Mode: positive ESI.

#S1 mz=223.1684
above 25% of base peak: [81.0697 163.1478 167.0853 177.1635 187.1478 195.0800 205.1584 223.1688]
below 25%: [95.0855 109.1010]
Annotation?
C14H23O2+; most likely C14H22O2 as [M+H]+. No structure assigned. Confidence 0.87. RT = 18.9 min.
Annotated peaks: 223.1688 C14H23O2+ precursor | 205.1584 C14H21O+ | 187.1478 C14H19+ | 177.1635 C13H21+ | 163.1478 C12H19+ | 109.1010 C8H13+ | 95.0855 C7H11+ | 81.0697 C6H9+

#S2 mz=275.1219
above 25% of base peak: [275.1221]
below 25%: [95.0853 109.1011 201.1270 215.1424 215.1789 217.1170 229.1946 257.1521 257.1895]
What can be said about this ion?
Small ions: 109.1011 C8H13+, 95.0853 C7H11+. RT = 18.9 min

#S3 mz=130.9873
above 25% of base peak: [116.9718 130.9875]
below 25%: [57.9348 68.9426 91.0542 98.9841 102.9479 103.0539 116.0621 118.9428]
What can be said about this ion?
Reads as inorganic or metal-containing ion. Confidence 0.80. RT = 18.9 min

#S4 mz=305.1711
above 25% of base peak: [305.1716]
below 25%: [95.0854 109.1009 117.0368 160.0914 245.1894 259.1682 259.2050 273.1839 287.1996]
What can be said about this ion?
Best ion formula, uncertain: C16H26NaO4+. Confidence 0.59. RT = 18.9 min.
Annotated peaks: 305.1716 C16H26NaO4+ precursor | 109.1009 C8H13+ | 95.0854 C7H11+

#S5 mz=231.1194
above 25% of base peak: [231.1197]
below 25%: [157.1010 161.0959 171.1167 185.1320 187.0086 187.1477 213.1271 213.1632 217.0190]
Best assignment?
Small ions: 171.1167 C13H15+, 157.1010 C12H13+. RT = 18.9 min

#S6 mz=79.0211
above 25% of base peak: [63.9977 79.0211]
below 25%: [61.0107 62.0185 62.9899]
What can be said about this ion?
[M+H]+ of C2H6OS: Dimethyl sulfoxide, C[S+](C)[O-]. Confidence 0.90. RT = 18.9 min.
Annotated peaks: 79.0211 C2H7OS+ precursor | 61.0107 C2H5S+
Chance of each structure for C2H6OS [M+H]+: Dimethyl sulfoxide, C[S+](C)[O-], p=0.90 | other, p=0.10

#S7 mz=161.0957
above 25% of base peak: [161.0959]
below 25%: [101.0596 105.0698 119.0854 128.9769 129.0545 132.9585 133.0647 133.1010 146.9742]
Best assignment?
Ion formula C11H13O+; adduct and structure open. RT = 18.9 min

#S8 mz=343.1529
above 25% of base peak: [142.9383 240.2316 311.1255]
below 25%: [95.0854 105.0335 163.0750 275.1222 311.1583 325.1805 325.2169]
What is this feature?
Best ion formula, uncertain: C20H23O5+. Another ion of the same compound would help confirm this. Much of the strong signal is not assigned to this ion. RT = 18.9 min

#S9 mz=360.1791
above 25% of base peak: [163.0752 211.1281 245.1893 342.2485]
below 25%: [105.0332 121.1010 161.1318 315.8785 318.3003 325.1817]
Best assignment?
Best ion formula, uncertain: C20H26NO5+. A better scan would help confirm this. Confidence 0.81. RT = 18.9 min.
Annotated peaks: 245.1893 C17H25O+ | 163.0752 C10H11O2+ | 161.1318 C12H17+ | 121.1010 C9H13+ | 105.0332 C7H5O+

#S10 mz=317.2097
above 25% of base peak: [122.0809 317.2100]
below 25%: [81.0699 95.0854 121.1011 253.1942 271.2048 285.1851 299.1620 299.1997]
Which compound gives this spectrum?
Best ion formula, uncertain: C20H29O3+. Confidence 0.88. RT = 18.9 min.
Annotated peaks: 317.2100 C20H29O3+ precursor | 299.1997 C20H27O2+ | 285.1851 C19H25O2+ | 271.2048 C19H27O+ | 253.1942 C19H25+ | 121.1011 C9H13+ | 95.0854 C7H11+ | 81.0699 C6H9+
Chance of each structure for C20H28O3 [M+H]+: CC(C)(O)c1ccc2c(c1)CCC1C(C)(C(=O)O)CCCC21C, p=0.21 | 12-hydroxy-kaura-9(11),16-dien-18-oic acid, C=C1CC23CCC4C(C)(C(=O)O)CCCC4(C)C2=CC(O)C1C3, p=0.12 | CC1(C(=O)O)CCCC2(C)C3=CCC4CC3(C=C4CO)CCC12, p=0.03 | other, p=0.64

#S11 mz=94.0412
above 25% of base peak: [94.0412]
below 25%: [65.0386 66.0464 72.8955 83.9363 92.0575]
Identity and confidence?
Mass differences fit CO to 66.0464. Small ions: 65.0386 C5H5+. RT = 19.0 min

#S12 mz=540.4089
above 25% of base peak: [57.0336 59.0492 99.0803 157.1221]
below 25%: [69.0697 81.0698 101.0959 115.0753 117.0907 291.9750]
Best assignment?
C27H58NO9+; most likely C27H54O9 as [M+NH4]+. No structure assigned. Likely class: Organooxygen compounds. Confidence 0.88. RT = 19.0 min.
Annotated peaks: 157.1221 C9H17O2+ | 117.0907 C6H13O2+ | 115.0753 C6H11O2+ | 101.0959 C6H13O+ | 99.0803 C6H11O+ | 81.0698 C6H9+ | 59.0492 C3H7O+ | 57.0336 C3H5O+
Chance of each structure for C27H54O9 [M+NH4]+: C=CCOCC(C)OCC(C)OCC(C)OCC(C)OCC(C)OCC(C)OCC(C)OCC(C)O (in silico), p=0.19 | C=CCOC(C)COC(C)COC(C)COC(C)COC(C)COC(C)COC(C)COC(C)CO (in silico), p=0.03 | other, p=0.78

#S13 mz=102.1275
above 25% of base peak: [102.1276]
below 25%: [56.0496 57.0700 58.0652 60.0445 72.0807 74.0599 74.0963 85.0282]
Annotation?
Tentatively Triethylamine, CCN(CC)CC (C6H15N, [M+H]+). Likely class: Organonitrogen compounds. Confidence 0.56. RT = 19.0 min.
Annotated peaks: 102.1276 C6H16N+ precursor | 74.0963 C4H12N+ | 72.0807 C4H10N+ | 58.0652 C3H8N+ | 57.0700 C4H9+
Chance of each structure for C6H15N [M+H]+: Triethylamine, CCN(CC)CC, p=0.56 | other, p=0.44

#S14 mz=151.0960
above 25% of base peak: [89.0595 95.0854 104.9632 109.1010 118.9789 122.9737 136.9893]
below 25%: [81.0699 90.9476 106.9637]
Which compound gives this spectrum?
C6H15O4+; most likely C6H14O4 as [M+H]+. No structure assigned. Much of the strong signal is not assigned to this ion. RT = 19.0 min

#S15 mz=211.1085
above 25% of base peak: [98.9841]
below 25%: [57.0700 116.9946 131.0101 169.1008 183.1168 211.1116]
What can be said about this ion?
C8H20O4P+; most likely C8H19O4P as [M+H]+. No structure assigned. Confidence 0.75. RT = 19.0 min.
Annotated peaks: 211.1116 C8H20O4P+ precursor | 98.9841 H4O4P+ | 57.0700 C4H9+

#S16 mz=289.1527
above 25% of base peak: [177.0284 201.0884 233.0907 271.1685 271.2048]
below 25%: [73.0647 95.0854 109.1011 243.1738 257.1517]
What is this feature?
Mass differences fit C4H8 to 233.0907. Small ions: 109.1011 C8H13+, 95.0854 C7H11+, 73.0647 C4H9O+. RT = 19.0 min

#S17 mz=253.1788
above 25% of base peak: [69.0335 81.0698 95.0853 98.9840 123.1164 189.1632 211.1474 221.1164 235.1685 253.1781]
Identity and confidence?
Ion formula C15H25O3+; adduct and structure open. Confidence 0.99. RT = 19.1 min.
Annotated peaks: 253.1781 C15H25O3+ precursor | 235.1685 C15H23O2+ | 189.1632 C14H21+ | 123.1164 C9H15+ | 95.0853 C7H11+ | 81.0698 C6H9+ | 69.0335 C4H5O+
Chance of each structure for C15H24O3 [M+H]+: juvenile hormone III acid, CC(=CC(=O)O)CCC=C(C)CCC1OC1(C)C, p=0.14 | other, p=0.86

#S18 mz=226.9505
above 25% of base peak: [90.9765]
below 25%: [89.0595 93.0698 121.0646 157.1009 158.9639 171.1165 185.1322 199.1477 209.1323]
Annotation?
Reads as inorganic or metal-containing ion. Confidence 0.80. RT = 19.1 min

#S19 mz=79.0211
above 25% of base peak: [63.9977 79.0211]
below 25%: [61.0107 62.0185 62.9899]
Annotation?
[M+H]+ of C2H6OS: Dimethyl sulfoxide, C[S+](C)[O-]. Confidence 0.90. RT = 19.1 min.
Annotated peaks: 79.0211 C2H7OS+ precursor | 62.9899 CH3OS+ | 61.0107 C2H5S+
Chance of each structure for C2H6OS [M+H]+: Dimethyl sulfoxide, C[S+](C)[O-], p=0.90 | other, p=0.10

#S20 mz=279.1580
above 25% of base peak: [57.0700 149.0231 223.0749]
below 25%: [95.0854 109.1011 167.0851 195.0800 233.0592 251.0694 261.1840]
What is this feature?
C16H23O4+; most likely C16H22O4 as [M+H]+. No structure assigned. Likely class: Benzene and substituted derivatives. Confidence 0.89. RT = 19.1 min.
Annotated peaks: 195.0800 C14H11O+ | 149.0231 C8H5O3+ | 109.1011 C8H13+ | 95.0854 C7H11+ | 57.0700 C4H9+
Chance of each structure for C16H22O4 [M+H]+: Diisobutyl phthalate, CC(C)COC(=O)c1ccccc1C(=O)OCC(C)C, p=0.25 | Dibutyl phthalate, CCCCOC(=O)c1ccccc1C(=O)OCCCC, p=0.10 | Octyl hydrogen phthalate, CCCCCCCCOC(=O)c1ccccc1C(=O)O, p=0.10 | 1-O-butyl 2-O-tert-butyl benzene-1,2-dicarboxylate, CCCCOC(=O)c1ccccc1C(=O)OC(C)(C)C, p=0.03 | other, p=0.52

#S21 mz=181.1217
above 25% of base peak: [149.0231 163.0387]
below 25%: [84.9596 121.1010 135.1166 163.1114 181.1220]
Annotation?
Ion formula C11H17O2+; adduct and structure open. A better scan would help confirm this. Much of the strong signal is not assigned to this ion. RT = 19.1 min

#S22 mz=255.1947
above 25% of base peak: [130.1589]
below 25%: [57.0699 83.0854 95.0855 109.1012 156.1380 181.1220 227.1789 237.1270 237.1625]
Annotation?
Ion formula C15H27O3+; adduct and structure open. Another ion of the same compound would help confirm this. RT = 19.1 min

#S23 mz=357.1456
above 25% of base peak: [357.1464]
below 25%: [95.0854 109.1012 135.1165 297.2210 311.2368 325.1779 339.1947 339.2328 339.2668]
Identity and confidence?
Small ions: 135.1165 C10H15+, 109.1012 C8H13+, 95.0854 C7H11+. RT = 19.1 min

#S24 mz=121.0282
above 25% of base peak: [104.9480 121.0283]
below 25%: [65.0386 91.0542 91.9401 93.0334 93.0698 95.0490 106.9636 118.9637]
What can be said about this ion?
Best ion formula, uncertain: C7H5O2+. RT = 19.2 min

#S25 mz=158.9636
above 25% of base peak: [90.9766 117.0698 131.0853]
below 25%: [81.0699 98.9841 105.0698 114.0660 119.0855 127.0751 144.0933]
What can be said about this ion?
Reads as inorganic or metal-containing ion. A better scan would help confirm this. Confidence 0.78. RT = 19.2 min

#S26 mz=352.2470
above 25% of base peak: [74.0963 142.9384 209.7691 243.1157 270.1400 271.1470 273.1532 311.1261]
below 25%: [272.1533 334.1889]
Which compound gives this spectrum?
Best ion formula, uncertain: C20H34NO4+. A better scan would help confirm this. RT = 19.2 min

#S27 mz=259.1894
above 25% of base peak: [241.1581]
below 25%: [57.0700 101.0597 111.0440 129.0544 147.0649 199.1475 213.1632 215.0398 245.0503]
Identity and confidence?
C14H27O4+; most likely C14H26O4 as [M+H]+. No structure assigned. RT = 19.2 min

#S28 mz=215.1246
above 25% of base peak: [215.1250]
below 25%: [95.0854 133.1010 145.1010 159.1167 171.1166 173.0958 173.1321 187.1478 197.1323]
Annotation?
No confident match or formula. RT = 19.2 min

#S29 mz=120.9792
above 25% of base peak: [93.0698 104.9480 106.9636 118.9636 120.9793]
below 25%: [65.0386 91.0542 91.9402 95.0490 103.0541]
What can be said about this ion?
Reads as nickel adduct ion (NiC2H7O2+). Confidence 0.88. RT = 19.2 min

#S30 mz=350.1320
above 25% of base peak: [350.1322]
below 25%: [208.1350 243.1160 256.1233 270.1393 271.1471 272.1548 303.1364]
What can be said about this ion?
C17H21FN3O2S+; most likely C17H20FN3O2S as [M+H]+. No structure assigned. Confidence 0.74. RT = 19.2 min.
Annotated peaks: 350.1322 C17H21FN3O2S+ precursor | 272.1548 C16H19FN3+ | 271.1471 C16H18FN3+• | 270.1393 C16H17FN3+ | 243.1160 C11H19N2O2S+
Chance of each structure for C17H20FN3O2S [M+H]+: C=Cc1c(-c2ccc(F)cc2)nc(N(C)S(C)(=O)=O)nc1C(C)C, p=0.27 | other, p=0.73

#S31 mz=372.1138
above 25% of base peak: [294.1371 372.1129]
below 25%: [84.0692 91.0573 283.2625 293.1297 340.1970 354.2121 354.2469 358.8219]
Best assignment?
Best ion formula, uncertain: C17H20FN3NaO2S+. Another ion of the same compound would help confirm this. RT = 19.2 min

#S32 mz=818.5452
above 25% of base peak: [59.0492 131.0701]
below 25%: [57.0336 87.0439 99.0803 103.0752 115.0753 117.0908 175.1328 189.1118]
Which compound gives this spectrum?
Best ion formula, uncertain: C39H80NO16+. Confidence 0.58. RT = 19.2 min.
Annotated peaks: 131.0701 C6H11O3+ | 117.0908 C6H13O2+ | 115.0753 C6H11O2+ | 103.0752 C5H11O2+ | 59.0492 C3H7O+

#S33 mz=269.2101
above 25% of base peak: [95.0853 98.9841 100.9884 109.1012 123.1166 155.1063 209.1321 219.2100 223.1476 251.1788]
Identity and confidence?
Best ion formula, uncertain: C16H29O3+. A better scan would help confirm this. Confidence 0.75. RT = 19.2 min.
Annotated peaks: 155.1063 C9H15O2+ | 123.1166 C9H15+ | 109.1012 C8H13+ | 95.0853 C7H11+

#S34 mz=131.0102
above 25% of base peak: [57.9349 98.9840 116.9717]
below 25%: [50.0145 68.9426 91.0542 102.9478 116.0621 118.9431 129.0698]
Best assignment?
Reads as inorganic or metal-containing ion. Confidence 0.80. RT = 19.2 min

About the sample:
Instrument: Q Exactive HF
Sample: method: LC-HRMS Q Exactive HF, positive mode; extract: solid-phase extraction (HLB disk), acetonitrile/water 10:90; setting: river, Luxembourg monitoring; material: river surface water
Dataset: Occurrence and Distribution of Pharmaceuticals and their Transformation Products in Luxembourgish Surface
